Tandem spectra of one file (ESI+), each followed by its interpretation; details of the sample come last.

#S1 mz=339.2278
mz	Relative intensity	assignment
110.060	77	C6H8NO+
173.096	11	C12H13O+ (C6H18N2O3 lost)
180.138	100	C11H18NO+ (C7H13NO3 lost)
187.112	9
197.165	18	C11H21N2O+ (C7H10O3 lost)
201.091	11
215.107	12
219.101	9
233.117	10
261.112	14
307.202	47	C17H27N2O3+ (CH4O lost)
321.133	12
321.170	11
339.226	24	C18H31N2O4+ (precursor)
What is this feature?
Ion C18H31N2O4+, likely [M+H]+ of C18H30N2O4; structure open. (p = 0.83). RT = 6.4 min

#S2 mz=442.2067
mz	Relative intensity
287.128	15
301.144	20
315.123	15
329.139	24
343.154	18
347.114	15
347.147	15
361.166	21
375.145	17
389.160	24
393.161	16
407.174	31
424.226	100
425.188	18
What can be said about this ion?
Ion C21H32NO9+, likely [M+NH4]+ of C21H28O9; structure open. RT = 5.8 min

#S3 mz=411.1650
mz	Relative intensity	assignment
173.096	31	C12H13O+
213.092	28
215.108	29	C14H15O2+ (C6H12O7 lost)
227.108	31
245.118	30	C15H17O3+ (C5H10O6 lost)
269.117	31	C17H17O3+ (C3H10O6 lost)
273.113	32	C16H17O4+ (C4H10O5 lost)
301.143	31	C18H21O4+ (C2H6O5 lost)
315.123	46	C18H19O5+ (C2H8O4 lost)
315.159	30	C19H23O4+ (CH4O5 lost)
333.133	42	C18H21O6+ (C2H6O3 lost)
361.126	28
393.146	31
411.164	100	C20H27O9+ (precursor)
Identity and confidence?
Ion C20H27O9+, likely [M+H]+ of C20H26O9; structure open. (p = 0.83). RT = 6.3 min.
Possible structures for C20H26O9 [M+H]+ (probability): 0.11 COC(=O)C(C)C1OC(=O)C=C2C1C(O)C1OC(=O)C3(C)CC(O)C(O)C2(C)C13 (in silico) | 0.06 CC1C(O)OC2CC34C5CC(C(C)(C)C)C36C(OC(=O)C6O)OC4(C(=O)O5)C21O | 0.04 CC1COC2CC34C5OC(=O)C3(OC3OC(=O)C(O)C34C(C(C)(C)C)C5O)C12O | 0.04 COC(=O)C(C)C1OC(=O)CC2C1C(O)C1OC(=O)C3(C)C(O)C4OC4C2(C)C13 (in silico) | 0.04 COC1C2OC(=O)C(C3(O)C4OC4C4(CC(C(C)O)C(=O)O4)C13C)C21OC1(C)C | 0.71 not listed

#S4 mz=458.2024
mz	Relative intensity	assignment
303.123	58
317.139	72	C18H21O5+ (C3H11NO5 lost)
331.117	63	C18H19O6+ (C3H13NO4 lost)
345.134	94	C19H21O6+ (C2H11NO4 lost)
363.144	95	C19H23O7+ (C2H9NO3 lost)
377.160	59	C20H25O7+ (CH7NO3 lost)
391.137	83
395.173	62
405.145	59
405.191	55
409.147	73
423.161	86
426.224	100
440.210	69
Identity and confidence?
Ion formula probably C21H32NO10+. This ion alone may not settle the call. (p = 0.79). RT = 6.3 min

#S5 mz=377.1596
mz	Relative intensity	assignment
145.101	14	C11H13+
157.101	13	C12H13+
257.117	15	C16H17O3+ (C4H8O4 lost)
271.134	17	C17H19O3+ (C3H6O4 lost)
299.128	18	C18H19O4+ (C2H6O3 lost)
299.165	15	C19H23O3+ (CH2O4 lost)
313.144	18	C19H21O4+ (CH2O2 + H2O lost)
313.181	13
327.207	24
331.154	29	C19H23O5+ (CH2O2 lost)
345.136	13
359.148	25	C20H23O6+ (H2O lost)
359.232	100
377.159	61	C20H25O7+ (precursor)
What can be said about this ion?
The ion is C20H25O7+. (p = 1.00). RT = 6.4 min

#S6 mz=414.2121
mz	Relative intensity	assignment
287.128	43	C17H19O4+ (C3H13NO4 lost)
301.143	61	C18H21O4+ (C2H11NO4 lost)
319.118	44	C17H19O6+ (C3H13NO2 lost)
319.154	65	C18H23O5+ (C2H9NO3 lost)
329.138	46	C19H21O5+ (CH11NO3 lost)
333.133	38	C18H21O6+ (C2H11NO2 lost)
333.170	44	C19H25O5+ (CH7NO3 lost)
347.112	42
347.150	52	C19H23O6+ (CH9NO2 lost)
361.165	66	C20H25O6+ (2 H2O + NH3 lost)
365.118	43
365.162	41
379.132	53
379.179	100
What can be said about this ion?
Ion C20H32NO8+, likely [M+NH4]+ of C20H28O8; structure open. (p = 0.98). RT = 6.4 min

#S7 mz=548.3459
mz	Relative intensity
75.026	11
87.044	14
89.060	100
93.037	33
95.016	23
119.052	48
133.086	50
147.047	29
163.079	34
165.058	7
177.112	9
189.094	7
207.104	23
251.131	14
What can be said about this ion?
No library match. Formula: undetermined. By mass alone: 133.086 C6H13O3+, 89.060 C4H9O2+, 87.044 C4H7O2+. RT = 6.1 min

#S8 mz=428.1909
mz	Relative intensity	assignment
273.113	47
305.139	43	C17H21O5+ (C3H9NO4 lost)
315.122	49	C18H19O5+ (C2H11NO4 lost)
315.159	43	C19H23O4+ (CH7NO5 lost)
333.133	68	C18H21O6+ (C2H9NO3 lost)
347.149	56	C19H23O6+ (CH7NO3 lost)
361.128	64	C19H21O7+ (CH9NO2 lost)
365.159	69	C19H25O7+ (CH5NO2 lost)
375.141	48
375.183	41
379.138	56	C19H23O8+ (CH7NO lost)
393.151	100
393.193	42
411.162	59
Best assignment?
Ion C20H30NO9+, likely [M+NH4]+ of C20H26O9; structure open. (p = 0.97). RT = 6.2 min

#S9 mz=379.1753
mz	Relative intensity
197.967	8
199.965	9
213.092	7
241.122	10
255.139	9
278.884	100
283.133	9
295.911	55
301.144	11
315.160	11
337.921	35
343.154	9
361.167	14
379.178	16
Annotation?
Ion C20H27O7+, likely [M+H]+ of C20H26O7; structure open. Much of the strong signal is not assigned to this ion. RT = 6.1 min

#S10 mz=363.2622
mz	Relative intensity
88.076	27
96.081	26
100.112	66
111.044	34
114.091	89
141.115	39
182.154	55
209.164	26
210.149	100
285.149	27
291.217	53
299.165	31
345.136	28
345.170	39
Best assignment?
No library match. Formula: undetermined. By mass alone: 114.091 C6H12NO+, 111.044 C6H7O2+, 100.112 C6H14N+, 96.081 C6H10N+, 88.076 C4H10NO+. RT = 5.9 min

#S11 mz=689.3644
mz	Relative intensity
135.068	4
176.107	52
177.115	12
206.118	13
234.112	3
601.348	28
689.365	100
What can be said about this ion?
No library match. Candidate ion formulas, none certain: C36H53N2O11+ 0.29. RT = 6.4 min

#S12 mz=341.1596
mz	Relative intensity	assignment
175.076	24	C11H11O2+ (C6H14O5 lost)
189.091	24	C12H13O2+ (C5H12O5 lost)
191.070	21	C11H11O3+ (C6H14O4 lost)
203.107	30	C13H15O2+ (C4H10O5 lost)
217.123	24	C14H17O2+ (C3H8O5 lost)
231.102	26	C14H15O3+ (C3H10O4 lost)
245.117	33	C15H17O3+ (C2H8O4 lost)
263.127	40	C15H19O4+ (C2H6O3 lost)
291.123	37	C16H19O5+ (CH6O2 lost)
296.051	89
305.138	22	C17H21O5+ (2 H2O lost)
323.149	23	C17H23O6+ (H2O lost)
324.046	100
341.159	23	C17H25O7+ (precursor)
What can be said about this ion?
Ion formula probably C17H25O7+. (p = 0.56). RT = 5.7 min

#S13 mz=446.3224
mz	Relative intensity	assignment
100.112	26	C6H14N+
111.044	10	C6H7O2+
114.091	12	C6H12NO+
128.071	10	C6H10NO2+
182.154	16	C11H20NO+
210.149	100	C12H20NO2+
227.176	7	C12H23N2O2+
228.160	15	C12H22NO3+
242.175	37	C13H24NO3+
259.201	11	C13H27N2O3+ (C9H17NO3 lost)
337.212	25
369.239	46	C19H33N2O5+ (C3H11NO lost)
379.139	7
401.265	57	C20H37N2O6+ (C2H7N lost)
What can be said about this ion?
Ion formula probably C22H44N3O6+. This ion alone may not settle the call. (p = 0.61). RT = 6.4 min

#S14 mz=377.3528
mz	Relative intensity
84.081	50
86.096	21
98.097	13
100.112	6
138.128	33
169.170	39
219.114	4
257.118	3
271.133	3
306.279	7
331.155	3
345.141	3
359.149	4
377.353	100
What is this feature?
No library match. Candidate ion formulas, none certain: C24H45N2O+ 0.72. Top candidate: [M+H]+ of C24H44N2O. Under C24H45N2O+: peaks explained: 306.279 C20H36NO+, 169.170 C10H21N2+, 138.128 C9H16N+, 100.112 C6H14N+, 98.097 C6H12N+, 86.096 C5H12N+, 84.081 C5H10N+. RT = 5.8 min

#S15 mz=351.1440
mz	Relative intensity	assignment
157.101	43	C12H13+ (C6H10O7 lost)
185.096	43	C13H13O+ (C5H10O6 lost)
213.091	43	C14H13O2+ (C4H10O5 lost)
231.102	44	C14H15O3+ (C4H8O4 lost)
245.092	42
245.118	43	C15H17O3+ (C3H6O4 lost)
259.132	47
273.113	51	C16H17O4+ (C2H6O3 lost)
273.149	42	C17H21O3+ (CH2O4 lost)
287.164	48
315.159	49
333.133	53	C18H21O6+ (H2O lost)
333.171	53
351.144	100	C18H23O7+ (precursor)
Best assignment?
The ion is C18H23O7+. May be an in-source fragment. (p = 1.00). RT = 6.1 min

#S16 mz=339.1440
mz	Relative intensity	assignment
159.081	64	C11H11O+ (C6H12O6 lost)
173.096	66	C12H13O+ (C5H10O6 lost)
201.091	71	C13H13O2+ (C4H10O5 lost)
215.107	76	C14H15O2+ (C3H8O5 lost)
219.101	69	C13H15O3+ (C4H8O4 lost)
233.117	76	C14H17O3+ (C3H6O4 lost)
243.101	60	C15H15O3+ (C2H8O4 lost)
256.154	100
261.112	70	C15H17O4+ (C2H6O3 lost)
275.128	62	C16H19O4+ (CH2O2 + H2O lost)
303.159	72
321.134	71	C17H21O6+ (H2O lost)
321.170	75
339.144	81	C17H23O7+ (precursor)
Annotation?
Ion C17H23O7+, likely [M+H]+ of C17H22O7; structure open. (p = 0.91). RT = 5.8 min.
Possible structures for C17H22O7 [M+H]+ (probability): 0.07 Oidiodendrolide B, COC1OC(=O)CC2(O)C3(C)CCCC4(C)C(=O)OC(C43)C3OC132 | 0.05 COC(=O)C1(C)CC2(O)C(=O)OC13CCC(C)C1(C)CC(=O)OC213 | 0.88 not listed

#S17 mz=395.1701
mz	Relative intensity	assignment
164.071	100
196.097	92
211.112	44	C15H15O+ (C5H12O7 lost)
215.107	54	C14H15O2+ (C6H12O6 lost)
243.101	48	C15H15O3+ (C5H12O5 lost)
257.118	61	C16H17O3+ (C4H10O5 lost)
271.133	69	C17H19O3+ (C3H8O5 lost)
289.144	51	C17H21O4+ (C3H6O4 lost)
299.128	59	C18H19O4+ (C2H8O4 lost)
317.139	73	C18H21O5+ (C2H6O3 lost)
331.155	44	C19H23O5+ (CH2O2 + H2O lost)
359.148	58	C20H23O6+ (2 H2O lost)
377.158	55
395.171	94	C20H27O8+ (precursor)
Which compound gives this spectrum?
Ion C20H27O8+, likely [M+H]+ of C20H26O8; structure open. (p = 0.97). RT = 6.1 min

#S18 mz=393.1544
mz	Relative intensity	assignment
227.107	23	C15H15O2+ (C5H10O6 lost)
241.123	27	C16H17O2+ (C4H8O6 lost)
255.102	25	C16H15O3+ (C4H10O5 lost)
255.138	24	C17H19O2+ (C3H6O6 lost)
287.128	25	C17H19O4+ (C3H6O4 lost)
315.123	34	C18H19O5+ (C2H6O3 lost)
315.159	25	C19H23O4+ (CH2O4 lost)
329.139	27	C19H21O5+ (CH2O2 + H2O lost)
329.176	25
357.169	28
361.130	27
375.139	32
375.186	31
393.153	100	C20H25O8+ (precursor)
Best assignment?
Ion C20H25O8+, likely [M+H]+ of C20H24O8; structure open. (p = 0.83). RT = 5.9 min.
Possible structures for C20H24O8 [M+H]+ (probability): 0.08 COC(=O)C(C)C1OC(=O)C=C2C1C(O)C1OC(=O)C3(C)CC4OC4C2(C)C13 (in silico) | 0.04 COC(=O)C(C)c1oc(=O)cc2c1CC1OC(=O)C3(C)C(O)C(C)OC2(C)C13 | 0.88 not listed

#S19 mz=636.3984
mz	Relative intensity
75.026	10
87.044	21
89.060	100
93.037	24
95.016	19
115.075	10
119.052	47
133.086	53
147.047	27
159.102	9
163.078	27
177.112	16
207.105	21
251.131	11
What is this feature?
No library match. Formula: undetermined. By mass alone: 159.102 C8H15O3+, 133.086 C6H13O3+, 115.075 C6H11O2+, 89.060 C4H9O2+, 87.044 C4H7O2+. RT = 6.3 min

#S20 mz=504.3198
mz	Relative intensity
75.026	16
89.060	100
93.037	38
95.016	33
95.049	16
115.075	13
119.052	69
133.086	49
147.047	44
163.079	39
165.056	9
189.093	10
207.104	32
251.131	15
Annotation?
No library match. Formula: undetermined. By mass alone: 133.086 C6H13O3+, 115.075 C6H11O2+, 95.049 C6H7O+, 89.060 C4H9O2+. RT = 6.0 min

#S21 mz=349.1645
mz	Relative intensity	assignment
98.096	100
164.070	34
215.107	33	C14H15O2+ (C5H10O4 lost)
225.127	30	C16H17O+ (C3H8O5 lost)
229.122	36	C15H17O2+ (C4H8O4 lost)
240.160	57
243.138	46	C16H19O2+ (C3H6O4 lost)
257.153	35	C17H21O2+ (C2H4O4 lost)
271.133	41	C17H19O3+ (C2H6O3 lost)
272.185	31
285.149	43	C18H21O3+ (CH2O2 + H2O lost)
303.160	44	C18H23O4+ (CH2O2 lost)
331.155	68	C19H23O5+ (H2O lost)
349.165	100	C19H25O6+ (precursor)
Best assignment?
The ion is C19H25O6+. (p = 0.99). RT = 6.3 min

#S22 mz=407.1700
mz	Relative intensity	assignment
241.120	24
255.138	25	C17H19O2+ (C4H8O6 lost)
265.123	25	C18H17O2+ (C3H10O6 lost)
269.116	28
283.133	24	C18H19O3+ (C3H8O5 lost)
287.129	27	C17H19O4+ (C4H8O4 lost)
329.138	40	C19H21O5+ (C2H6O3 lost)
329.175	24	C20H25O4+ (CH2O4 lost)
343.154	30	C20H23O5+ (CH2O2 + H2O lost)
357.134	26	C20H21O6+ (CH6O2 lost)
371.146	24
375.154	100
389.156	33
407.170	96	C21H27O8+ (precursor)
Identity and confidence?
Ion C21H27O8+, likely [M+H]+ of C21H26O8; structure open. (p = 0.84). RT = 6.3 min

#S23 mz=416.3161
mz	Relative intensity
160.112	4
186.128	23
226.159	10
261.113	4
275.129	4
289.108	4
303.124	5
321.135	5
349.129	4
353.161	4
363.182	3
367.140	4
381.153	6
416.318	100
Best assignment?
Ion formula probably C26H42NO3+. RT = 6.3 min

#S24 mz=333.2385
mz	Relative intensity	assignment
96.081	28	C6H10N+
111.044	9	C6H7O2+
114.091	100	C6H12NO+
129.091	21	C7H13O2+
146.118	11	C7H16NO2+ (C9H17NO3 lost)
206.118	27
224.128	52
228.160	13	C12H22NO3+ (C4H11NO2 lost)
256.154	75	C13H22NO4+ (C3H11NO lost)
273.124	17
283.108	6
288.181	65	C14H26NO5+ (C2H7N lost)
301.118	19
315.160	8
What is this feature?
Ion C16H33N2O5+, likely [M+NH4]+ of C16H29NO5; structure open. (p = 0.76). RT = 6.2 min

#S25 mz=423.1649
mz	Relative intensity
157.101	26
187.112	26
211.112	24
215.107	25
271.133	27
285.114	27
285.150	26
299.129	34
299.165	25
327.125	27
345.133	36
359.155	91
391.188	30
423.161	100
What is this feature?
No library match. Formula: undetermined. By mass alone: 157.101 C12H13+. RT = 6.3 min

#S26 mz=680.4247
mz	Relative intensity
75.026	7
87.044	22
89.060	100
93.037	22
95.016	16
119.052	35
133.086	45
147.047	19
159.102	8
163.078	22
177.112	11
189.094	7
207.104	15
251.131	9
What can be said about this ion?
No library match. Formula: undetermined. By mass alone: 159.102 C8H15O3+, 133.086 C6H13O3+, 89.060 C4H9O2+, 87.044 C4H7O2+. RT = 6.4 min

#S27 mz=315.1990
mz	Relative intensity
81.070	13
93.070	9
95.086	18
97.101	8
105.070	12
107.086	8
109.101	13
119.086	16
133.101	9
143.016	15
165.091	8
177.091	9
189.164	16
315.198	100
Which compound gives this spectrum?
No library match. Candidate ion formulas, none certain: C17H31O3S+ 0.33. By mass alone: 109.101 C8H13+, 107.086 C8H11+, 105.070 C8H9+, 97.101 C7H13+, 95.086 C7H11+, 93.070 C7H9+, 81.070 C6H9+. RT = 6.2 min

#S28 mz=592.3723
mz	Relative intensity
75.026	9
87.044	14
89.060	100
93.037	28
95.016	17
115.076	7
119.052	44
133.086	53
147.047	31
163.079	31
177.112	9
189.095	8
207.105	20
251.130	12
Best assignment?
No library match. Formula: undetermined. By mass alone: 133.086 C6H13O3+, 115.076 C6H11O2+, 89.060 C4H9O2+, 87.044 C4H7O2+. RT = 6.2 min

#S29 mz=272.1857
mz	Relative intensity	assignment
81.070	7	C6H9+ (C8H17NO4 lost)
98.097	100	C6H12N+ (C8H14O4 lost)
111.044	7	C6H7O2+ (C8H19NO2 lost)
115.075	4
129.055	4	C6H9O3+ (C8H17NO lost)
130.123	11	C7H16NO+ (C7H10O3 lost)
161.081	2
180.138	3
208.133	11	C12H18NO2+ (C2H8O2 lost)
212.165	8	C12H22NO2+ (C2H4O2 lost)
222.149	4
226.086	3
240.160	16	C13H22NO3+ (CH4O lost)
254.082	3
Best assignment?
Ion C14H26NO4+, likely [M+H]+ of C14H25NO4; structure open. Likely class: Fatty Acyls. (p = 0.86). RT = 6.3 min

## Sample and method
Source given for the study: environmental samples
Acquired on: Q Exactive
Material: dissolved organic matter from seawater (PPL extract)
Extract: solid phase extraction (PPL), methanol
Method: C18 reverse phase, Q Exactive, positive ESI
Project: Lab ETNP 2017 and 2018
MassIVE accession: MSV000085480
